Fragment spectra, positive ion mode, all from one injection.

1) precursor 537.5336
85.104 1
107.965 2
153.136 1
209.159 1
247.889 1
254.254 2
281.293 18 C18H37N2+
282.278 100 C18H36NO+
283.025 1
283.282 24
284.282 2
299.305 58 C18H39N2O+
300.307 11
310.320 1
328.346 1
402.081 1
519.537 2
537.535 41 C34H69N2O2+ precursor
-> [M+H]+ of C34H68N2O2; a weak lead is N-[2-(hexadecanoylamino)ethyl]hexadecanamide, CCCCCCCCCCCCCCCC(=O)NCCNC(=O)CCCCCCCCCCCCCCC or something close to it. Class: Fatty Acyls. Retention 450 s.
Structure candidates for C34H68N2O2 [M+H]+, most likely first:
- 67% N-[2-(hexadecanoylamino)ethyl]hexadecanamide, CCCCCCCCCCCCCCCC(=O)NCCNC(=O)CCCCCCCCCCCCCCC
- 33% other

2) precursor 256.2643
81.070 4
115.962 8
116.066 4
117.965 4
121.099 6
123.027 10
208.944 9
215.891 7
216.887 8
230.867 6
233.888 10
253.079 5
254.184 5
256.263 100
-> Tentative composition C16H34NO+. A better scan would help confirm this. Retention 427 s.

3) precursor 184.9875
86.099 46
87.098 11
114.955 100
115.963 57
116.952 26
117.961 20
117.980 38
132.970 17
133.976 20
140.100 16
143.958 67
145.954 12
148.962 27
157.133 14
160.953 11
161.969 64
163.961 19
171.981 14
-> Likely inorganic or metal-containing ion. Retention 424 s.

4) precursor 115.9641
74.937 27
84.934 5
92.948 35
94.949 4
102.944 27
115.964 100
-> Reads as nickel adduct ion (NiC2H4NO+). Retention 434 s.

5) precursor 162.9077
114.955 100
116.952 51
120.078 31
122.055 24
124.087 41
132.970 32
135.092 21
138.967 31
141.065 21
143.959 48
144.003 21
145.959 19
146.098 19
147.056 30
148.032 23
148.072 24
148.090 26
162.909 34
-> Unknown. Retention 454 s.

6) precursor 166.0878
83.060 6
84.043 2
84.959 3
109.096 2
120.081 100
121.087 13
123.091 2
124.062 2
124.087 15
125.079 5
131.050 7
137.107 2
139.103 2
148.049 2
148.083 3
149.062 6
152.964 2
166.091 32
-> Precursor loses CH2O2 to 120.081. Fragments with one fitting formula: 120.081 C8H10N+. Commonly read as 120.081 (phenylalanine immonium), though other structures fit. Retention 444 s.

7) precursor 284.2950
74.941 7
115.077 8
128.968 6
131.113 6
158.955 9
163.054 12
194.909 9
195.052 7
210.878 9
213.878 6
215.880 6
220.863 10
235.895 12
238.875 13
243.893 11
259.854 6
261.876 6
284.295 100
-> Tentative composition C18H38NO+. Retention 469 s.

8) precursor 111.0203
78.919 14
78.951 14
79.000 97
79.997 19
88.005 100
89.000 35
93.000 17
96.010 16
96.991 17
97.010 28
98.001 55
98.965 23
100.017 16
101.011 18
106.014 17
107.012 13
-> Tentative composition C2H8O3P+. A better scan would help confirm this. Much of the strong signal is not assigned to this ion. Retention 518 s.

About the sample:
Organism listed for the study: Homo sapiens
MS platform: maXis
Study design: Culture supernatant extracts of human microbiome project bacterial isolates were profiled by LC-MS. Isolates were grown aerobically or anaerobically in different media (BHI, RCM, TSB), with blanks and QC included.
Run details: extract: SPE, 100% methanol elution; setting: aerobic; method: C18 reverse phase, positive ESI, maXis Impact HD; material: culture supernatant; medium: tryptic soy broth; strain: Klebsiella oxytoca MIT 10-5248
Project: HMP cultures full set
Keywords: bacteria, cultures, gut
Accession: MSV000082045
